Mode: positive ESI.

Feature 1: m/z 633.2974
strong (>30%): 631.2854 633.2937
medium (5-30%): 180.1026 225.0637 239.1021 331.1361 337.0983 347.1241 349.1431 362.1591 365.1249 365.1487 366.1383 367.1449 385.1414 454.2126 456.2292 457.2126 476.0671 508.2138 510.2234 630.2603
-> Tentative formulas, best first: C27H45N4O13+ (88% of fragment height). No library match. Retention 3.8 min.

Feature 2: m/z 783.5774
strong (>30%): 355.2630 [C24H35O2+] 357.2786 [C24H37O2+] 373.2729 [C24H37O3+]
medium (5-30%): 135.1139 337.1072 [C20H17O5+] 339.2689 [C24H35O+] 356.2618 358.2812 374.2798 375.2725 [C20H39O6+] 391.0839 396.6683 447.2575 448.2393 471.2242 473.3232 [C29H45O5+] 744.3560 745.3656 746.3636 765.5714 767.5789 781.5656
-> Best ion formula, uncertain: C48H79O8+. (p = 0.74). Retention 4.2 min.
Candidates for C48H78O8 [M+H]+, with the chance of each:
0.33 CC(CCC(=O)O)C1CCC2C3C(O)CC4CC(OC(=O)CCC(C)C5CCC6C7C(O)CC8CC(O)CCC8(C)C7CC(O)C56C)CCC4(C)C3CCC12C
0.10 CC(CCC(=O)OC1CCC2(C)C(C1)CC(O)C1C2CC(O)C2(C)C(C(C)CCC(=O)O)CCC12)C1CCC2C3CCC4CC(O)CCC4(C)C3CC(O)C12C
0.09 CC(CCC(=O)OC1CCC2(C)C(C1)CC(O)C1C2CC(O)C2(C)C(C(C)CCC(=O)O)CCC12)C1CCC2C3C(O)CC4CC(O)CCC4(C)C3CCC12C
0.48 not listed

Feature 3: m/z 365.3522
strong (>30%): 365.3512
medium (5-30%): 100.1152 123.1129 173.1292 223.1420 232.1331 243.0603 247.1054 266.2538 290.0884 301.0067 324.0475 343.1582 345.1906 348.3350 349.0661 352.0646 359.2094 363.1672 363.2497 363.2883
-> The ion is C23H45N2O+. A better scan would help confirm this. Retention 4.5 min.

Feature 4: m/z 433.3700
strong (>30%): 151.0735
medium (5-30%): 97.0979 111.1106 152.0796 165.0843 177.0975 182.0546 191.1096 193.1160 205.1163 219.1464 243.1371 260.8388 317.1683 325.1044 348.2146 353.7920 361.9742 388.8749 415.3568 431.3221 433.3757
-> Mass differences fit H2O to 415.3568. Tentative formulas, best first: C28H49O3+ (20% of fragment height). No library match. Retention 5.6 min.

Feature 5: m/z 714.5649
strong (>30%): 414.3020 [C26H40NO3+] 415.3054
medium (5-30%): 112.0194 149.1326 [C11H17+] 235.1253 250.1353 254.1391 [C13H20NO4+] 261.1579 321.2528 [C24H33+] 337.0790 337.1051 339.2765 340.2714 414.2166 414.3847 430.2971 [C26H40NO4+] 622.0291 696.5659 697.5485
weak (<5%): 143.0401 339.3333 652.2197
-> Best ion formula, uncertain: C44H76NO6+. (p = 0.61). Retention 6.1 min.

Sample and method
Source: Homo sapiens
Instrument: maXis
Study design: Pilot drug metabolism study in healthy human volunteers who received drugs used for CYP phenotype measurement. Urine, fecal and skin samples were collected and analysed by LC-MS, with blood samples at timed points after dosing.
Clinical group: healthy
Material: feces
Dataset: DrugMetabolism
Tags: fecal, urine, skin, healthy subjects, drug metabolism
